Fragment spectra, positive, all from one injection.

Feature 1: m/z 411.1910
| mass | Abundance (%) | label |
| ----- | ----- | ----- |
| 89.107 | 4 | C4H13N2+ |
| 145.028 | 29 | C9H5O2+ |
| 147.044 | 37 | C9H7O2+ coumaroyl acylium |
| 177.054 | 100 | C10H9O3+ feruloyl acylium |
| 218.118 | 6 | C13H16NO2+ from *CCCCNC(=O)C=Cc1ccc(O)cc1 |
| 235.144 | 22 | C13H19N2O2+ from *NCCCCNC(=O)C=Cc1ccc(O)cc1 |
| 265.154 | 20 | C14H21N2O3+ loss of C9H6O2 |
Result: Likely COc1cc(C=CC(=O)NCCCCNC(=O)C=Cc2ccc(O)cc2)ccc1O (C23H26N2O5, [M+H]+). Class: Cinnamic acids and derivatives. (p = 0.73). Retention 3.7 min.
Chance of each structure for C23H26N2O5 [M+H]+: 73% COc1cc(C=CC(=O)NCCCCNC(=O)C=Cc2ccc(O)cc2)ccc1O; 4% Coumaroyl feruloylputrescine, COc1cc(C=CC(=O)N(CCCCN)C(=O)C=Cc2ccc(O)cc2)ccc1O; 23% not listed

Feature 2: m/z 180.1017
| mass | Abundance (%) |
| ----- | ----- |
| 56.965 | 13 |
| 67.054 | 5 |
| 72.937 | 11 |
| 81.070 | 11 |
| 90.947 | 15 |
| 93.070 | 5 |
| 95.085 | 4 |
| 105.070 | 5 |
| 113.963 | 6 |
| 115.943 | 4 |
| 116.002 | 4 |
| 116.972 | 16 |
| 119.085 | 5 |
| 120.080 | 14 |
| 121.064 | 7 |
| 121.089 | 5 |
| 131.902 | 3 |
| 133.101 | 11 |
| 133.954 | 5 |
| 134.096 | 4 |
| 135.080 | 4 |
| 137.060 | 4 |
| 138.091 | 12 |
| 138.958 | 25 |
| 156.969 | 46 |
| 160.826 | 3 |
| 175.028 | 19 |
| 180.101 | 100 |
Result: Tentative composition C10H14NO2+. A better scan would help confirm this. Retention 3.7 min.

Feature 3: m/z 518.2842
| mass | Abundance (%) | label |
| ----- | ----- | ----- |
| 86.097 | 8 | C5H12N+ |
| 96.122 | 7 |  |
| 104.107 | 100 | C5H14NO+ |
| 116.903 | 7 |  |
| 146.982 | 11 | C2H5NaO4P+ |
| 279.035 | 7 |  |
| 335.219 | 33 | C18H32NaO4+ loss of C5H14NO4P |
| 457.951 | 7 |  |
| 467.398 | 8 |  |
| 518.287 | 13 | C23H46NNaO8P+ (precursor) |
Result: C23H46NNaO8P+; most likely C23H46NO8P as [M+Na]+. No structure assigned. Class: Glycerophospholipids. (p = 0.79). Retention 3.8 min.

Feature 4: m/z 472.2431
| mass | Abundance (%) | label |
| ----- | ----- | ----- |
| 59.049 | 6 | C3H7O+ |
| 84.081 | 4 | C5H10N+ |
| 121.101 | 4 |  |
| 131.070 | 7 | C6H11O3+ |
| 167.814 | 4 |  |
| 180.102 | 100 | C10H14NO2+ |
| 209.200 | 4 |  |
| 248.878 | 4 |  |
| 303.169 | 28 | C17H23N2O3+ loss of C8H11NO3 |
| 312.687 | 4 |  |
| 347.160 | 32 | C18H23N2O5+ loss of C7H11NO |
| 402.839 | 4 |  |
Result: Tentative composition C25H34N3O6+. This ion alone may not settle the call. (p = 0.84). Retention 3.8 min.

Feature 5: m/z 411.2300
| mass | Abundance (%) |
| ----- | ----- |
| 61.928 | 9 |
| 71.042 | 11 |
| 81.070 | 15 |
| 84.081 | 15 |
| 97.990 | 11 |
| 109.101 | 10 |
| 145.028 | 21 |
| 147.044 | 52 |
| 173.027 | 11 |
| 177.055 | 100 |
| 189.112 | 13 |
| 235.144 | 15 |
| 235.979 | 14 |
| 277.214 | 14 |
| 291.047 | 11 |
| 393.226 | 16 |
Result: Fragments with one fitting formula: 109.101 C8H13+, 84.081 C5H10N+, 81.070 C6H9+. Tentative formulas, best first: C21H35N2O4S+ (score 0.16, explains 64%). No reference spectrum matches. Retention 3.8 min.

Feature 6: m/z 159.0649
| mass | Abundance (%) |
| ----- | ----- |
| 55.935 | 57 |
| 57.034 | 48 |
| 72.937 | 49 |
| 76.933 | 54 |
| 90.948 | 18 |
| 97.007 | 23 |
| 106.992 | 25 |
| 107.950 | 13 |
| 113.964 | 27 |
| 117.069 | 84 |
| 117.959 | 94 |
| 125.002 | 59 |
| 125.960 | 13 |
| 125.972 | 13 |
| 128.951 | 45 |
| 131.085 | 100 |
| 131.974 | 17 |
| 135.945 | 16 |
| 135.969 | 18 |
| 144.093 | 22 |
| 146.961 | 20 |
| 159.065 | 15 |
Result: Tentative composition C7H11O4+. A better scan would help confirm this. Retention 3.8 min.

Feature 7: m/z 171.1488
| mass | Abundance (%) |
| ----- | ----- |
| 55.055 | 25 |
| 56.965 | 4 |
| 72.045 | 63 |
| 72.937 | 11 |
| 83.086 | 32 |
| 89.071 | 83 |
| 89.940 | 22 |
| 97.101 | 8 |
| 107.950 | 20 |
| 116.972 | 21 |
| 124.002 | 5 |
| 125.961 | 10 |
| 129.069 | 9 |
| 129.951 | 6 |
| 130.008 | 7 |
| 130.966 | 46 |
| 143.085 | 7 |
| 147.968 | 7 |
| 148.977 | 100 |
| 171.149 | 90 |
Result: Tentative composition C9H19N2O+. Retention 3.8 min.

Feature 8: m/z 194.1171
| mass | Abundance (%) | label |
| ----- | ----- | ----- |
| 58.066 | 21 | C3H8N+ loss of C8H8O2 |
| 91.913 | 3 |  |
| 93.070 | 2 |  |
| 107.049 | 2 | C7H7O+ loss of C4H9NO |
| 111.968 | 2 |  |
| 135.044 | 57 | C8H7O2+ loss of C3H9N |
| 138.065 | 2 |  |
| 149.060 | 2 |  |
| 188.924 | 2 |  |
| 194.117 | 100 | C11H16NO2+ (precursor) |
Result: [M]+ of C11H16NO2; a weak lead is (4-carboxyphenyl)methyl-trimethylazanium, C[N+](C)(C)Cc1ccc(C(=O)O)cc1 or something close to it. (p = 0.52). Retention 3.9 min.
Chance of each structure for C11H16NO2 [M]+: 49% (4-carboxyphenyl)methyl-trimethylazanium, C[N+](C)(C)Cc1ccc(C(=O)O)cc1; 6% (3-carboxyphenyl)methyl-trimethylazanium, C[N+](C)(C)Cc1cccc(C(=O)O)c1; 45% not listed

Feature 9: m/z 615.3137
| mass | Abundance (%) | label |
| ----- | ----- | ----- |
| 57.945 | 6 |  |
| 70.065 | 6 | C4H8N+ |
| 84.081 | 5 | C5H10N+ |
| 91.912 | 5 |  |
| 98.929 | 7 |  |
| 120.898 | 7 |  |
| 146.057 | 10 | C7H9NNaO+ |
| 148.073 | 37 | C7H11NNaO+ |
| 188.068 | 8 | C9H11NNaO2+ |
| 190.084 | 30 | C9H13NNaO2+ |
| 202.083 | 100 | C10H13NNaO2+ |
| 223.261 | 6 |  |
| 281.162 | 8 |  |
| 307.141 | 9 | C17H20N2NaO2+ |
| 313.152 | 32 |  |
| 315.164 | 9 | C11H24N4NaO5+ |
| 325.152 | 35 |  |
| 327.168 | 7 | C17H24N2NaO3+ |
| 365.148 | 28 |  |
| 366.154 | 43 |  |
| 446.245 | 9 |  |
| 490.230 | 34 | C26H33N3NaO5+ loss of C7H11NO |
| 491.236 | 13 |  |
| 492.245 | 11 | C26H35N3NaO5+ loss of C7H9NO |
| 615.315 | 67 | C33H44N4NaO6+ (precursor) |
Result: [M+Na]+ of C33H44N4O6; best candidate, uncertain: Urobilinogen, CCC1=C(C)C(Cc2[nH]c(Cc3[nH]c(CC4NC(=O)C(C)=C4CC)c(C)c3CCC(=O)O)c(CCC(=O)O)c2C)NC1=O. Class: Tetrapyrroles and derivatives. (p = 0.68). Retention 3.9 min.
Chance of each structure for C33H44N4O6 [M+Na]+: 68% Urobilinogen, CCC1=C(C)C(Cc2[nH]c(Cc3[nH]c(CC4NC(=O)C(C)=C4CC)c(C)c3CCC(=O)O)c(CCC(=O)O)c2C)NC1=O; 8% CCC1=C(C)C(Cc2[nH]c(Cc3[nH]c(CC4NC(=O)C(CC)=C4C)c(C)c3CCC(=O)O)c(CCC(=O)O)c2C)NC1=O; 24% not listed

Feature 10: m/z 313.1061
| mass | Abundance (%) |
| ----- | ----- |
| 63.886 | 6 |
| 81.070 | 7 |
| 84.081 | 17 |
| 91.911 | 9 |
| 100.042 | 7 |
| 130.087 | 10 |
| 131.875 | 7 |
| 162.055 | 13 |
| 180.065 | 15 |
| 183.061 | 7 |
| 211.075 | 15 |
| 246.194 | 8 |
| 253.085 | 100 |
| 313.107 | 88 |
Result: Mass differences fit C2H4O2 to 253.085. Tentative formulas, best first: C10H21N2O7S+ (score 0.67, explains 72%). If C10H21N2O7S+: main product ions: 253.085 C8H17N2O5S+, 211.075 C6H15N2O4S+, 183.061 C4H11N2O6+, 180.065 C9H10NO3+, 162.055 C9H8NO2+, 130.087 C6H12NO2+, 84.081 C5H10N+, 81.070 C6H9+. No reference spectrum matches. Retention 3.9 min.

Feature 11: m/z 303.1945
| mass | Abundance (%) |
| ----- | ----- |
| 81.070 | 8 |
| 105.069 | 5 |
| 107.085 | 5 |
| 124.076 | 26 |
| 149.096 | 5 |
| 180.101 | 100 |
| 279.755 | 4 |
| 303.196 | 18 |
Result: The ion is C19H27O3+. A better scan would help confirm this. Some main peaks are unassigned, so the spectrum may be mixed. Retention 3.9 min.

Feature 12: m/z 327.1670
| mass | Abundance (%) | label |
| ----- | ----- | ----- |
| 67.055 | 3 | C5H7+ |
| 81.070 | 4 | C6H9+ |
| 84.081 | 3 | C5H10N+ |
| 135.117 | 3 | C10H15+ loss of C7H9N2NaO3 |
| 143.086 | 3 | C11H11+ loss of C6H13N2NaO3 |
| 145.077 | 4 |  |
| 171.117 | 3 | C13H15+ loss of C4H9N2NaO3 |
| 202.084 | 44 | C10H13NNaO2+ loss of C7H11NO |
| 291.193 | 4 |  |
| 327.169 | 100 | C17H24N2NaO3+ (precursor) |
Result: Tentative composition C17H24N2NaO3+. (p = 0.66). Retention 4.0 min.
Chance of each structure for C17H24N2O3 [M+Na]+: 10% methyl (2S)-2-(cyclohexylcarbamoylamino)-3-phenylpropanoate, COC(=O)C(Cc1ccccc1)NC(=O)NC1CCCCC1; 90% not listed

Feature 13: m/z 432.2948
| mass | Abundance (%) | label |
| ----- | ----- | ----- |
| 60.045 | 5 | C2H6NO+ |
| 74.102 | 3 |  |
| 87.044 | 12 | C4H7O2+ |
| 97.101 | 4 | C7H13+ |
| 106.981 | 3 |  |
| 118.086 | 4 |  |
| 120.066 | 13 | C4H10NO3+ |
| 128.070 | 47 | C6H10NO2+ |
| 128.108 | 4 |  |
| 134.102 | 4 |  |
| 146.081 | 100 | C6H12NO3+ |
| 173.118 | 4 | C9H17O3+ |
| 197.185 | 4 |  |
| 246.170 | 7 | C12H24NO4+ loss of C10H18O3 |
| 310.353 | 4 |  |
| 318.191 | 11 | C15H28NO6+ loss of C7H14O |
| 408.928 | 4 |  |
| 414.235 | 5 |  |
| 432.291 | 13 | C22H42NO7+ (precursor) |
Result: Tentative composition C22H42NO7+. A better scan would help confirm this. (p = 0.74). Retention 4.0 min.

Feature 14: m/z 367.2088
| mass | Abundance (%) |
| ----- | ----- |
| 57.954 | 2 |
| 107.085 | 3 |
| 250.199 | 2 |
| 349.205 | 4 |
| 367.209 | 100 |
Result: Tentative composition C18H32NaO6+. A better scan would help confirm this. Retention 4.0 min.

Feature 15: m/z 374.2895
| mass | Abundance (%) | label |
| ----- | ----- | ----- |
| 70.066 | 10 | C4H8N+ |
| 81.070 | 6 | C6H9+ |
| 88.076 | 100 | C4H10NO+ |
| 95.086 | 4 | C7H11+ |
| 107.086 | 5 | C8H11+ |
| 188.165 | 16 | C10H22NO2+ loss of C10H18O3 |
| 260.187 | 13 |  |
| 355.266 | 13 |  |
| 356.269 | 10 |  |
| 374.285 | 19 | C20H40NO5+ (precursor) |
Result: C20H40NO5+; most likely C20H39NO5 as [M+H]+. No structure assigned. (p = 0.82). Retention 4.0 min.

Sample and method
Sample origin: Mus musculus
MS platform: Q Exactive
Study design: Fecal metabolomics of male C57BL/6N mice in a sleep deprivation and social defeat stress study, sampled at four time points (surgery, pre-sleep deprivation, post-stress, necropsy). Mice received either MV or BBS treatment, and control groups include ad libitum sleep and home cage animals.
Sample metadata: time: necropsy; extract: methanol-water (1:1); method: C18 reverse phase, positive mode, Q Exactive; latitude and longitude as deposited: 42.06 N, 87.67 W; material: stool; strain: C57BL/6N; sleep: ad libitum; treatment: BBS (control)
Title: ONR Primary - Stool
